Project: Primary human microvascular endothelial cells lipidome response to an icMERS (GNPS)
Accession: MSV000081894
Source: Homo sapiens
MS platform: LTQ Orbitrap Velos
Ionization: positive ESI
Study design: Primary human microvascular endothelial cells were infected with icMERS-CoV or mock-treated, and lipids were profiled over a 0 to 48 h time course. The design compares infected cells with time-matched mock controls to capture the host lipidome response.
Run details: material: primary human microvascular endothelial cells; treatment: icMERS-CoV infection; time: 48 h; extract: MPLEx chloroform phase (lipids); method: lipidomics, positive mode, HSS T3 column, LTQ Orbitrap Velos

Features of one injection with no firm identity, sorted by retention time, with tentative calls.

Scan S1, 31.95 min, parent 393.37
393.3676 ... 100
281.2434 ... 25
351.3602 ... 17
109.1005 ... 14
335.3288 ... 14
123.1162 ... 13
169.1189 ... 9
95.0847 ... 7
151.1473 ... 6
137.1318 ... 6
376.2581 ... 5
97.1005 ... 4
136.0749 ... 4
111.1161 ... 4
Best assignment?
Low-mass fragments fit 151.1473 C11H19+, 137.1318 C10H17+, 123.1162 C9H15+, 111.1161 C8H15+, 109.1005 C8H13+, 97.1005 C7H13+, 95.0847 C7H11+.

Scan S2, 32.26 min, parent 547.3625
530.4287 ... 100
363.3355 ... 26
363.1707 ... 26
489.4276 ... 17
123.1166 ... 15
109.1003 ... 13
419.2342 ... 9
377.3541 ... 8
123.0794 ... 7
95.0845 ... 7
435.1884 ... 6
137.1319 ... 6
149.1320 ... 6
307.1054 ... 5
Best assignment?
Low-mass fragments fit 149.1320 C11H17+, 137.1319 C10H17+, 123.1166 C9H15+, 109.1003 C8H13+, 95.0845 C7H11+.

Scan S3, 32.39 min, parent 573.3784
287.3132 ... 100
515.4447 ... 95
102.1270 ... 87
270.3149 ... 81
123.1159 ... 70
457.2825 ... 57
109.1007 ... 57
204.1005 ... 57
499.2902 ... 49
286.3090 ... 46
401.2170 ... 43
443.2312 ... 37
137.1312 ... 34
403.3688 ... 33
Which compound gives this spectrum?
Low-mass fragments fit 137.1312 C10H17+, 123.1159 C9H15+, 109.1007 C8H13+, 102.1270 C6H16N+.

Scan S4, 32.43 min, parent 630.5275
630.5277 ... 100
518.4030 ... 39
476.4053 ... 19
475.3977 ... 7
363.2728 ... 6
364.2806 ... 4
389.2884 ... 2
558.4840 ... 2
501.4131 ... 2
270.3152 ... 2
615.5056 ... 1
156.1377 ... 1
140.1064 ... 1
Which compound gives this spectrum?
Unassigned.

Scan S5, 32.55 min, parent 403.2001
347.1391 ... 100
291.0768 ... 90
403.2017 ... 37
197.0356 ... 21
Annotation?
Unassigned.

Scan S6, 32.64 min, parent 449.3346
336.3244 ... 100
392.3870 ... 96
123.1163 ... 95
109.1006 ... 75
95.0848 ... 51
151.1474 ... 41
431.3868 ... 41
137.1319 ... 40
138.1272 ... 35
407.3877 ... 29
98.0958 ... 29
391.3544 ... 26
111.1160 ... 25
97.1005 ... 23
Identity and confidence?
Low-mass fragments fit 151.1474 C11H19+, 138.1272 C9H16N+, 137.1319 C10H17+, 123.1163 C9H15+, 111.1160 C8H15+, 109.1006 C8H13+, 98.0958 C6H12N+, 97.1005 C7H13+, 95.0848 C7H11+.

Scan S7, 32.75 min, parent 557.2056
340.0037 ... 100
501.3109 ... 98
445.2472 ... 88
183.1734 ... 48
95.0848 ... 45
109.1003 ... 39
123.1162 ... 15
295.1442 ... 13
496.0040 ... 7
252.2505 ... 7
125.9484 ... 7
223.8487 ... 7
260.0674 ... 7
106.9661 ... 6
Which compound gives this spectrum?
Low-mass fragments fit 123.1162 C9H15+, 109.1003 C8H13+, 95.0848 C7H11+.

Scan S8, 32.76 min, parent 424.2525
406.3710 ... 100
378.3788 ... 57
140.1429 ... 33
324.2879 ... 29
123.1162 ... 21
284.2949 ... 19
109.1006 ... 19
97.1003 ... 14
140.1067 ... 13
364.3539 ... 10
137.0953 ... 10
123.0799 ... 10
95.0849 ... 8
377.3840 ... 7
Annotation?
Low-mass fragments fit 140.1429 C9H18N+, 140.1067 C8H14NO+, 123.1162 C9H15+, 109.1006 C8H13+, 97.1003 C7H13+, 95.0849 C7H11+.
